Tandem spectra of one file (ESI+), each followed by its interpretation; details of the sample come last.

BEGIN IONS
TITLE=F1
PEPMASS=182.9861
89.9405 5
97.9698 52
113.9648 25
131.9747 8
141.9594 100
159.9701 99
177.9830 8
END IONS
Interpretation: Likely inorganic or metal-containing ion. tR 865 s.

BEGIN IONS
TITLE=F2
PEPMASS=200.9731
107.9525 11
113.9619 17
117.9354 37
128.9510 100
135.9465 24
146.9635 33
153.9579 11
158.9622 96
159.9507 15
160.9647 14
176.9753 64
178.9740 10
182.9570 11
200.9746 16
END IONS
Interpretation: Likely inorganic or metal-containing ion. tR 860 s.

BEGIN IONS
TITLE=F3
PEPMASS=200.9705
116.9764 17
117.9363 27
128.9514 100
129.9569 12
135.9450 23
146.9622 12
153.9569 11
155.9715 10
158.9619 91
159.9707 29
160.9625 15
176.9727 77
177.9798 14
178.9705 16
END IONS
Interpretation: Likely inorganic or metal-containing ion. tR 869 s.

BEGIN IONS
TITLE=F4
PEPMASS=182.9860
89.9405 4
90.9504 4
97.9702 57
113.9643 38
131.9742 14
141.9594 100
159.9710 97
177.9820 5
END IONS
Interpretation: Likely inorganic or metal-containing ion. tR 868 s.

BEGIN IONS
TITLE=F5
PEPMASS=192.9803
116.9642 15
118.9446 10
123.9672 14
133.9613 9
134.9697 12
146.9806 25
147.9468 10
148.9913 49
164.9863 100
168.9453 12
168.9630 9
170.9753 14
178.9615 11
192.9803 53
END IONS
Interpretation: Likely inorganic or metal-containing ion. tR 855 s.

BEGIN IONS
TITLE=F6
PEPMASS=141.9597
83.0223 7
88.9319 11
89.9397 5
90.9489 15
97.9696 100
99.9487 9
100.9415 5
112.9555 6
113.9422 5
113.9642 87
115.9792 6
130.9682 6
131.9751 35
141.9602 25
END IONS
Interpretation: Likely inorganic or metal-containing ion. tR 870 s.

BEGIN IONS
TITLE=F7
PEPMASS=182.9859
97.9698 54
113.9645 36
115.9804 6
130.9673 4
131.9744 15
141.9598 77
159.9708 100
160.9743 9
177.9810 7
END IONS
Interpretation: Likely inorganic or metal-containing ion. tR 862 s.

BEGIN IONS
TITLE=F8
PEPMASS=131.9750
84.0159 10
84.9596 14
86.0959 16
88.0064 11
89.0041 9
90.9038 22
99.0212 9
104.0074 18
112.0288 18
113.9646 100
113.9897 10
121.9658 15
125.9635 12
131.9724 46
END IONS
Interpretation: Tentative composition C3H2NO3S+. tR 858 s.

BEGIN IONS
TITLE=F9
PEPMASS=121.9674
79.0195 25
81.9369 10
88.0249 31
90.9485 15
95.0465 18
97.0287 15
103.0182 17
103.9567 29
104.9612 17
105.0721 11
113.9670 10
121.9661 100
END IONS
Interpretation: Likely inorganic or metal-containing ion. tR 859 s.

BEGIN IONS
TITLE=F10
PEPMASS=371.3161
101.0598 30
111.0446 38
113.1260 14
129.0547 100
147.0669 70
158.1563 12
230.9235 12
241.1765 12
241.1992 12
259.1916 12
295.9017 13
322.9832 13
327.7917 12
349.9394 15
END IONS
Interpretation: Composition C22H43O4+; not identified further. Much of the strong signal is not assigned to this ion. tR 869 s.

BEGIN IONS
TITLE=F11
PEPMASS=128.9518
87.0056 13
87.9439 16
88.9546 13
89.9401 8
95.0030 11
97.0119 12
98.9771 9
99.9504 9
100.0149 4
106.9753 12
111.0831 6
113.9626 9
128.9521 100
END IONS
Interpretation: Likely inorganic or metal-containing ion. tR 858 s.

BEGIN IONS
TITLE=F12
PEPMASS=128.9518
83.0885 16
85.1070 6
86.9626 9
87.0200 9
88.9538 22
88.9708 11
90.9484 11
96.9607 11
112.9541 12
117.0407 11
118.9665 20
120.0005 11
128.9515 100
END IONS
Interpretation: Likely inorganic or metal-containing ion. tR 859 s.

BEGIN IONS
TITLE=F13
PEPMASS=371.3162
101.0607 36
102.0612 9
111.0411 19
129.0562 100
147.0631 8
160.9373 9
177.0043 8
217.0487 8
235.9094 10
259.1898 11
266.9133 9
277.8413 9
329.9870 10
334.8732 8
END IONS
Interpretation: Composition C22H43O4+; not identified further. Much of the strong signal is not assigned to this ion. tR 870 s.

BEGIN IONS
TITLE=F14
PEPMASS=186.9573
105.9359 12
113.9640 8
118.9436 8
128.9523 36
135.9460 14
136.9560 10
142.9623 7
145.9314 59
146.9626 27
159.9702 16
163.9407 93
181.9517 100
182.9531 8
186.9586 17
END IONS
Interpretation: Likely inorganic or metal-containing ion. tR 853 s.

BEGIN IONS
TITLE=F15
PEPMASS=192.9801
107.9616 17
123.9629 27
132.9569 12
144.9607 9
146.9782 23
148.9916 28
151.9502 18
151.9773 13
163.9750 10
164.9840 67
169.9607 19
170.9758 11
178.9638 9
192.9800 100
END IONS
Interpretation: Likely inorganic or metal-containing ion. tR 861 s.

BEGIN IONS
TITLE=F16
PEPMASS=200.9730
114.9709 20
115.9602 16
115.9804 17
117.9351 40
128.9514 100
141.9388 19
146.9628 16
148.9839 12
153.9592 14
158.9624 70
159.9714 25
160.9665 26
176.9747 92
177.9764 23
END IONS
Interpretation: Likely inorganic or metal-containing ion. tR 866 s.

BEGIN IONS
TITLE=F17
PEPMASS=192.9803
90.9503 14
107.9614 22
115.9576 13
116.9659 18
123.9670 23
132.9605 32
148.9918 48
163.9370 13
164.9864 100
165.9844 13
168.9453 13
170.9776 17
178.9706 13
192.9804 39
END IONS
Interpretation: Likely inorganic or metal-containing ion. tR 852 s.

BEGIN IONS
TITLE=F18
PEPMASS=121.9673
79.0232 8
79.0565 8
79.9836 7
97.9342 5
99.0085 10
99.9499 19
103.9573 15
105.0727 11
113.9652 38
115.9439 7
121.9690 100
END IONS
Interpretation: Likely inorganic or metal-containing ion. This scan alone may not settle the call. tR 865 s.

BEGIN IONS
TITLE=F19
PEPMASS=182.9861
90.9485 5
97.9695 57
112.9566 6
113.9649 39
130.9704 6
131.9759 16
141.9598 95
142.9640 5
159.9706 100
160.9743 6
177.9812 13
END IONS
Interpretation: Likely inorganic or metal-containing ion. tR 860 s.

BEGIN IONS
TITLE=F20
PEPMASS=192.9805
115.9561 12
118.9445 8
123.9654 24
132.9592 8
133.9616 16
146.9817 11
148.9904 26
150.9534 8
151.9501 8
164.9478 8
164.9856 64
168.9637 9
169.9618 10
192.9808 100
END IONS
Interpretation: Likely inorganic or metal-containing ion. tR 859 s.

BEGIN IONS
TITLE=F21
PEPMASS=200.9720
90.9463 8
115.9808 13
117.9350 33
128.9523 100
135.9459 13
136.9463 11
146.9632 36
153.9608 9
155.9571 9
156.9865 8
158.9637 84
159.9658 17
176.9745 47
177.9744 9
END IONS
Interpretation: Likely inorganic or metal-containing ion. tR 853 s.

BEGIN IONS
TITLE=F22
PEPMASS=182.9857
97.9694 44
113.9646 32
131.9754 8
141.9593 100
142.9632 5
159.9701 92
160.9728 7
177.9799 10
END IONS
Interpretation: Likely inorganic or metal-containing ion. tR 857 s.

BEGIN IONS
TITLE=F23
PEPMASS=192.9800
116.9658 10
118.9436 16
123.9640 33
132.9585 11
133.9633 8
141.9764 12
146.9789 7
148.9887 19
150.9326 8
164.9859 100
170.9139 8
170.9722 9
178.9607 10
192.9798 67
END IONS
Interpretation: Likely inorganic or metal-containing ion. tR 858 s.

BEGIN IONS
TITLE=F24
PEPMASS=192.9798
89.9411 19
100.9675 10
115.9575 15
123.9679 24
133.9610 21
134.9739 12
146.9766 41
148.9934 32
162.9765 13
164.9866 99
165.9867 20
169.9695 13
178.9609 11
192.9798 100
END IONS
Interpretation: Likely inorganic or metal-containing ion. tR 854 s.

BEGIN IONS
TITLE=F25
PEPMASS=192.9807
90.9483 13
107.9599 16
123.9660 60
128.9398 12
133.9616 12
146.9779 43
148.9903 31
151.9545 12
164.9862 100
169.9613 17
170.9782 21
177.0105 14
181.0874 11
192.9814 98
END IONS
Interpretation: Likely inorganic or metal-containing ion. tR 859 s.

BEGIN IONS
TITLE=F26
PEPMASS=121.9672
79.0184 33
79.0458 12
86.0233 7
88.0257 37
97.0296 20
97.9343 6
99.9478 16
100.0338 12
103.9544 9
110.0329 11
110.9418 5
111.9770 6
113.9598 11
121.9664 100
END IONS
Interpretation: Likely inorganic or metal-containing ion. This scan alone may not settle the call. tR 863 s.

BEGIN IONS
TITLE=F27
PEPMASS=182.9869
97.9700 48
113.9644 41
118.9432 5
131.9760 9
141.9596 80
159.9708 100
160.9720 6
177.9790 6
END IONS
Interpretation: Likely inorganic or metal-containing ion. tR 864 s.

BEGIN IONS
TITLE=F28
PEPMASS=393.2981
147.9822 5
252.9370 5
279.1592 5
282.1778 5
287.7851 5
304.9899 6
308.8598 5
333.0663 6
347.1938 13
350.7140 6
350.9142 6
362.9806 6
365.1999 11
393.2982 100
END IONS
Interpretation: Composition C22H42NaO4+; not identified further. Another ion of the same compound would help confirm this. tR 869 s.

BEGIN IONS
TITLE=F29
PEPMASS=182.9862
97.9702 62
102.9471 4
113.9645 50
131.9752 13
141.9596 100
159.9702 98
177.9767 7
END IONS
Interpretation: Likely inorganic or metal-containing ion. tR 852 s.

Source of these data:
Source: Mus musculus
Acquired on: maXis 4G
Preparation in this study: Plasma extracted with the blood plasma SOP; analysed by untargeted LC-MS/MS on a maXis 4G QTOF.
Group: germ-free mouse
Project: Nobel twin study blood plasma
Tags: blood, serum, twins, NAFLD, Cirrhosis
